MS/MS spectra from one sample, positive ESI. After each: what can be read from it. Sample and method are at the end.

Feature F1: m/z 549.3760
(549.375,100.0)[precursor] (235.131,7.0) (201.112,25.8)[C10H17O4+] (163.074,7.3)
(149.096,7.7) (139.111,6.8)[C9H15O+] (137.096,6.9)[C9H13O+] (133.101,8.4)
(133.086,25.4) (125.096,11.5) (121.101,7.7) (119.086,22.9)[C9H11+]
(115.075,9.7)[C6H11O2+] (109.101,21.9)[C8H13+] (101.060,9.1)[C5H9O2+] (97.065,11.0)[C6H9O+]
(95.086,29.9)[C7H11+] (93.070,10.5)[C7H9+] (89.060,60.2) (87.044,11.7)[C4H7O2+]
(85.101,7.2)[C6H13+] (83.085,7.2)[C6H11+] (81.070,18.8)[C6H9+] (73.029,18.5)[C3H5O2+]
(71.086,33.6)[C5H11+] (69.070,9.8)[C5H9+] (59.050,11.1)[C3H7O+] (57.070,37.6)[C4H9+]
Assignment: Ion C30H54NaO7+, likely [M+Na]+ of C30H54O7; structure open. This ion alone may not settle the call. Estimated probability 0.83. RT = 303 s

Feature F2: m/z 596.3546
(449.193,14.3) (393.132,6.2) (375.120,5.4) (319.056,11.5)
(293.115,5.3) (263.999,5.6) (262.995,74.5)[C8H8O8P+] (244.985,10.7)[C8H6O7P+]
(237.052,12.5)[C8H14O6P+] (235.000,26.3)[C7H8O7P+] (219.005,8.3)[C7H8O6P+] (216.990,6.3)[C7H6O6P+]
(180.990,100.0)[C4H6O6P+] (162.979,20.1)[C4H4O5P+] (152.995,19.9)[C3H6O5P+] (133.086,5.0)
(125.096,5.1) (109.102,5.5)[C8H13+] (107.086,5.3)[C8H11+] (99.044,3.1)
(99.008,7.8)[C4H3O3+] (95.086,6.0)[C7H11+] (89.060,8.9)[C4H9O2+] (81.070,8.9)[C6H9+]
(71.086,4.9)[C5H11+] (57.070,12.0)[C4H9+]
Assignment: Ion C28H55NO10P+, likely [M+NH4]+ of C28H51O10P; structure open. Estimated probability 0.78. RT = 304 s.
Chance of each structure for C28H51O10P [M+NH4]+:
  CCCCOC(=O)CC(C(=O)OCCCC)P(=O)(OCCCC)C(CC(=O)OCCCC)C(=O)OCCCC (in silico), p=0.16
  not listed, p=0.84

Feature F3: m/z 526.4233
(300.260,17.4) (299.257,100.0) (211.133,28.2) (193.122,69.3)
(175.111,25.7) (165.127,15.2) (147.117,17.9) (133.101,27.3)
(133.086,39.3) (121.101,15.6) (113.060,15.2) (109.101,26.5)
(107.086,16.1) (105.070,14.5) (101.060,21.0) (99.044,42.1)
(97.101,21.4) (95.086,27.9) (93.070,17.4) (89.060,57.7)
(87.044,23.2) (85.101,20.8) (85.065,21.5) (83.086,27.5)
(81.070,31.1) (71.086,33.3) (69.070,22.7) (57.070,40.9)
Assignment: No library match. Formula: undetermined. Small ions: 109.101 C8H13+, 107.086 C8H11+, 105.070 C8H9+, 97.101 C7H13+, 95.086 C7H11+, 93.070 C7H9+, 89.060 C4H9O2+, 87.044 C4H7O2+, 85.101 C6H13+, 83.086 C6H11+, 81.070 C6H9+, 71.086 C5H11+, 69.070 C5H9+, 57.070 C4H9+. RT = 303 s

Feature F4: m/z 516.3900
(516.384,24.6)[precursor] (481.352,45.2)[C28H49O6+ (H2O + NH3 lost)] (311.258,32.9)[C19H35O3+] (245.138,52.7)[C12H21O5+]
(227.128,100.0)[C12H19O4+] (189.112,53.0)[C9H17O4+] (183.102,83.8)[C10H15O3+] (165.091,48.0)[C10H13O2+]
(153.091,47.2)[C9H13O2+] (135.117,22.4)[C10H15+] (135.081,28.4) (125.096,75.1)
(123.080,31.1) (121.101,33.2) (111.080,45.4)[C7H11O+] (109.101,39.9)[C8H13+]
(109.065,24.0)[C7H9O+] (107.086,28.1)[C8H11+] (97.101,62.9)[C7H13+] (95.086,71.7)[C7H11+]
(95.049,65.6)[C6H7O+] (93.070,41.7)[C7H9+] (83.086,39.2)[C6H11+] (81.070,53.1)[C6H9+]
(69.070,30.6)[C5H9+] (67.055,21.8)[C5H7+] (57.070,28.3)[C4H9+] (55.055,23.8)[C4H7+]
Assignment: Tentative composition C28H54NO7+. RT = 302 s

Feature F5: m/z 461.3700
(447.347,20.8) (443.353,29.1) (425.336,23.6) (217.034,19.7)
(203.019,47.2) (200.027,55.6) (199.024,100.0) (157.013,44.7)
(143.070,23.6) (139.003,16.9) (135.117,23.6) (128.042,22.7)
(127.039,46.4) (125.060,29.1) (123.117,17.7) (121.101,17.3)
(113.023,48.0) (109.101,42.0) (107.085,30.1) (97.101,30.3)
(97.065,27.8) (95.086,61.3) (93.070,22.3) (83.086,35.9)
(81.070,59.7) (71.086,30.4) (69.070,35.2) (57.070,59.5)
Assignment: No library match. Formula: undetermined. Small ions: 123.117 C9H15+, 113.023 C5H5O3+, 109.101 C8H13+, 107.085 C8H11+, 97.101 C7H13+, 95.086 C7H11+, 93.070 C7H9+, 83.086 C6H11+, 81.070 C6H9+, 71.086 C5H11+, 69.070 C5H9+, 57.070 C4H9+. RT = 304 s

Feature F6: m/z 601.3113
(601.312,100.0)[precursor] (546.250,2.7) (545.248,10.3)[C24H43NaO10P+ (C4H8 lost)] (528.241,5.1)
(527.238,18.7)[C24H41NaO9P+ (C4H10O lost)] (501.258,3.2) (500.247,5.5) (499.243,24.6)
(471.175,7.8)[C20H33NaO9P+] (443.181,6.3)[C19H33NaO8P+] (425.171,2.5) (369.107,4.1)[C15H23NaO7P+]
(316.101,7.6) (315.096,74.1) (287.100,3.6) (260.038,4.1)
(259.034,54.0)[C8H13NaO6P+] (241.023,3.3)[C8H11NaO5P+] (233.093,2.6) (231.039,2.4)
(215.045,4.6)[C7H13NaO4P+] (213.029,10.7)[C7H11NaO4P+] (202.971,2.3) (180.072,3.3)
(179.068,45.9)[C8H12NaO3+] (177.029,10.8)[C4H11NaO4P+]
Assignment: Ion C28H51NaO10P+, likely [M+Na]+ of C28H51O10P; structure open. Estimated probability 0.84. RT = 303 s

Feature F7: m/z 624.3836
(523.267,3.2) (505.256,4.3) (450.196,4.1) (449.194,22.9)
(447.347,4.1)[C28H47O4+] (393.130,6.7) (375.121,11.5) (349.177,3.4)
(319.057,18.6) (293.114,8.0)[C12H22O6P+] (263.998,6.1) (262.995,100.0)[C8H8O8P+]
(244.985,16.4)[C8H6O7P+] (237.052,16.1)[C8H14O6P+] (235.000,42.0)[C7H8O7P+] (219.006,16.4)[C7H8O6P+]
(216.990,7.4)[C7H6O6P+] (199.000,3.5) (191.010,4.1)[C6H8O5P+] (181.993,3.3)
(180.990,90.1)[C4H6O6P+] (162.979,14.5)[C4H4O5P+] (152.995,12.5)[C3H6O5P+] (145.005,3.5)
(101.023,3.8) (57.070,4.8)[C4H9+] (55.018,3.9)
Assignment: Tentative composition C30H59NO10P+. Estimated probability 0.67. RT = 303 s

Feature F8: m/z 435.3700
(417.337,3.4) (391.342,6.1)[C22H47O5+ (C2H4O lost)] (333.299,7.1)[C19H41O4+] (239.149,5.7)[C10H23O6+]
(195.122,7.3)[C8H19O5+] (177.112,8.1) (162.998,3.4) (151.097,21.5)[C6H15O4+]
(133.086,46.9) (131.070,3.4) (109.101,7.5)[C8H13+] (107.085,3.5)
(107.070,3.4) (97.101,8.2)[C7H13+] (95.086,13.0)[C7H11+] (93.070,6.6)[C7H9+]
(90.063,3.5) (89.060,100.0) (87.044,53.4)[C4H7O2+] (85.101,27.3)[C6H13+]
(83.086,7.3)[C6H11+] (81.070,10.8)[C6H9+] (73.065,5.4)[C4H9O+] (71.086,45.1)[C5H11+]
(69.070,5.9)[C5H9+] (57.070,39.2)[C4H9+]
Assignment: Tentative composition C24H51O6+. Estimated probability 0.55. RT = 304 s.
Chance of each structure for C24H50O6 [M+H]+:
  CCCCCCCCCCCCCCOCCOCCOCCOCCOCCO, p=0.43
  not listed, p=0.57

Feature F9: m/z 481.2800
(481.274,25.7)[precursor] (447.347,10.5) (283.175,15.8)[C12H27O7+] (195.123,9.7)[C8H19O5+]
(177.112,16.8)[C8H17O4+] (153.092,10.0)[C9H13O2+] (133.086,61.3) (131.070,11.6)[C6H11O3+]
(125.096,11.4) (123.117,9.0)[C9H15+] (121.101,11.9) (113.060,8.7)[C6H9O2+]
(111.080,10.2)[C7H11O+] (109.101,14.5)[C8H13+] (107.085,12.4)[C8H11+] (97.101,12.3)[C7H13+]
(95.085,15.0)[C7H11+] (95.049,10.7)[C6H7O+] (93.070,17.9)[C7H9+] (89.060,90.7)[C4H9O2+]
(87.044,100.0)[C4H7O2+] (85.101,25.5)[C6H13+] (83.086,12.6)[C6H11+] (81.070,25.5)[C6H9+]
(71.086,49.4)[C5H11+] (69.070,12.6)[C5H9+] (67.055,9.6)[C5H7+] (57.070,49.4)[C4H9+]
Assignment: Ion C24H42NaO8+, likely [M+Na]+ of C24H42O8; structure open. Class: Carboxylic acids and derivatives. This ion alone may not settle the call. Estimated probability 0.81. RT = 304 s

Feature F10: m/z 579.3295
(449.194,8.2)[C20H34O9P+] (393.131,5.7)[C16H26O9P+] (375.121,7.7) (319.058,17.5)
(293.114,6.3) (275.067,3.4) (263.998,6.7) (262.995,100.0)[C8H8O8P+]
(244.984,20.8)[C8H6O7P+] (237.052,14.0)[C8H14O6P+] (236.004,3.0) (235.000,55.5)[C7H8O7P+]
(219.005,15.7)[C7H8O6P+] (216.990,11.3)[C7H6O6P+] (207.005,5.1)[C6H8O6P+] (191.010,5.8)[C6H8O5P+]
(188.995,4.6)[C6H6O5P+] (181.993,3.4) (180.990,96.0)[C4H6O6P+] (162.979,18.7)[C4H4O5P+]
(152.995,19.1)[C3H6O5P+] (145.005,6.9)[C5H6O3P+] (134.984,3.3) (101.023,3.8)
(59.050,9.6)[C3H7O+] (57.070,4.8)[C4H9+] (55.018,5.7)[C3H3O+]
Assignment: Tentative composition C28H52O10P+. Estimated probability 0.67. RT = 303 s

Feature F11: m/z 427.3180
(427.319,100.0)[precursor] (409.304,12.5) (382.319,17.3) (381.316,73.4)[C27H41O+ (CH2O2 lost)]
(340.276,26.4) (339.270,11.4)[C24H35O+ (C4H8O2 lost)] (265.252,10.3)[C18H33O+] (243.174,10.8)[C17H23O+]
(139.112,9.7)[C9H15O+] (137.132,10.2)[C10H17+] (135.117,16.7)[C10H15+] (133.101,10.5)
(127.075,35.6)[C7H11O2+] (123.117,10.3)[C9H15+] (121.101,22.7) (111.081,10.0)[C7H11O+]
(109.101,20.3)[C8H13+] (109.065,44.9)[C7H9O+] (107.085,13.9)[C8H11+] (97.101,17.1)[C7H13+]
(97.065,12.3)[C6H9O+] (95.086,34.6)[C7H11+] (93.070,13.3)[C7H9+] (83.086,17.1)[C6H11+]
(81.070,54.3)[C6H9+] (69.070,17.7)[C5H9+] (67.055,10.9)[C5H7+] (57.070,12.7)[C4H9+]
Assignment: The ion is C28H43O3+. A better scan would help confirm this. Estimated probability 0.90. RT = 302 s

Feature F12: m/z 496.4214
(479.392,8.7)[C26H55O7+ (NH3 lost)] (447.348,10.3) (443.351,7.8) (283.175,10.1)[C12H27O7+]
(177.112,16.7) (177.091,8.3)[C11H13O2+] (147.102,9.7)[C7H15O3+] (133.086,47.3)
(125.096,6.8) (121.101,9.1) (111.117,6.5)[C8H15+] (109.101,12.4)[C8H13+]
(107.085,6.9)[C8H11+] (103.075,27.7)[C5H11O2+] (97.101,13.5)[C7H13+] (97.065,7.3)[C6H9O+]
(95.085,16.7)[C7H11+] (93.070,7.3)[C7H9+] (89.060,100.0) (87.044,7.9)[C4H7O2+]
(85.101,29.9)[C6H13+] (83.086,10.7)[C6H11+] (81.070,20.1)[C6H9+] (71.086,36.0)[C5H11+]
(69.070,11.6)[C5H9+] (67.055,7.6)[C5H7+] (59.050,25.7)[C3H7O+] (57.070,38.6)[C4H9+]
Assignment: Tentatively 3,6,9,12,15,18-Hexaoxadotriacontan-1-ol, CCCCCCCCCCCCCCOCCOCCOCCOCCOCCOCCO or a related isomer (C26H54O7, [M+NH4]+). Class: Organooxygen compounds. Estimated probability 0.64. RT = 304 s.
Chance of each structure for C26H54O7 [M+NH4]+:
  3,6,9,12,15,18-Hexaoxadotriacontan-1-ol, CCCCCCCCCCCCCCOCCOCCOCCOCCOCCOCCO, p=0.64
  not listed, p=0.36

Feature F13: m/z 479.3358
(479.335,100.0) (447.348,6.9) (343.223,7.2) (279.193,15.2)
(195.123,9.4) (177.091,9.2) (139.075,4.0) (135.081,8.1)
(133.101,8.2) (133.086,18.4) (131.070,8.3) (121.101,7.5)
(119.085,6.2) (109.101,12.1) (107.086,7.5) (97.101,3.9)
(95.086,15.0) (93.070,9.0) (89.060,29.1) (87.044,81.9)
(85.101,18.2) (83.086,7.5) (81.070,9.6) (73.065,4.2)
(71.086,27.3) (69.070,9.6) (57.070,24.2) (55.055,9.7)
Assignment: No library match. Candidate ion formulas, none certain: C28H47O6+ (95% of fragment height). Small ions: 119.085 C9H11+, 109.101 C8H13+, 107.086 C8H11+, 95.086 C7H11+, 93.070 C7H9+, 89.060 C4H9O2+, 87.044 C4H7O2+, 85.101 C6H13+, 83.086 C6H11+, 81.070 C6H9+, 71.086 C5H11+, 69.070 C5H9+, 57.070 C4H9+, 55.055 C4H7+. RT = 305 s

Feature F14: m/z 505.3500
(505.352,100.0)[precursor] (313.272,9.4)[C19H37O3+] (262.996,10.3) (235.000,4.9)
(201.112,12.5)[C10H17O4+] (180.989,4.4) (147.117,5.1)[C11H15+] (139.076,4.2)[C8H11O2+]
(135.117,4.8)[C10H15+] (125.096,11.1) (121.101,9.1) (119.086,4.4)[C9H11+]
(109.101,12.6)[C8H13+] (109.065,7.3)[C7H9O+] (107.085,8.5)[C8H11+] (99.044,4.1)[C5H7O2+]
(97.065,10.9)[C6H9O+] (95.086,13.6)[C7H11+] (95.049,5.0)[C6H7O+] (93.070,4.8)[C7H9+]
(89.060,11.3) (85.065,4.4)[C5H9O+] (81.070,12.4)[C6H9+] (71.086,9.6)[C5H11+]
(71.050,4.1)[C4H7O+] (69.070,4.4)[C5H9+] (67.055,4.3)[C5H7+] (57.070,11.0)[C4H9+]
Assignment: Tentative composition C30H49O6+. A better scan would help confirm this. Estimated probability 0.73. RT = 301 s

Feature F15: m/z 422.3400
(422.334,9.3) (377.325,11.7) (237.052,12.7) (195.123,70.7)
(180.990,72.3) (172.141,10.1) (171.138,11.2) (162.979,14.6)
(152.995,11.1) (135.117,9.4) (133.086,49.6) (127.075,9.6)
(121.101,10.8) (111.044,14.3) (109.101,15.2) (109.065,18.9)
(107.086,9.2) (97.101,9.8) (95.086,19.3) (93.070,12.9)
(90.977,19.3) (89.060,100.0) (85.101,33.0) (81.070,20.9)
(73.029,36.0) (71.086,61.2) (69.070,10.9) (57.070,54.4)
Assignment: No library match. Formula: undetermined. Small ions: 135.117 C10H15+, 109.101 C8H13+, 107.086 C8H11+, 97.101 C7H13+, 95.086 C7H11+, 93.070 C7H9+, 89.060 C4H9O2+, 85.101 C6H13+, 81.070 C6H9+, 73.029 C3H5O2+, 71.086 C5H11+, 69.070 C5H9+, 57.070 C4H9+. RT = 303 s

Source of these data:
Organism: Homo sapiens
Acquired on: Q Exactive
Study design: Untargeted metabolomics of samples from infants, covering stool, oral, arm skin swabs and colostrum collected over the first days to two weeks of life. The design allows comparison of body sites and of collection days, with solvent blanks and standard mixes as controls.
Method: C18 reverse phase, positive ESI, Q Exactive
Extract: ethanol-water (9:1)
Time: day 3
Material: oral cavity swab
Accession: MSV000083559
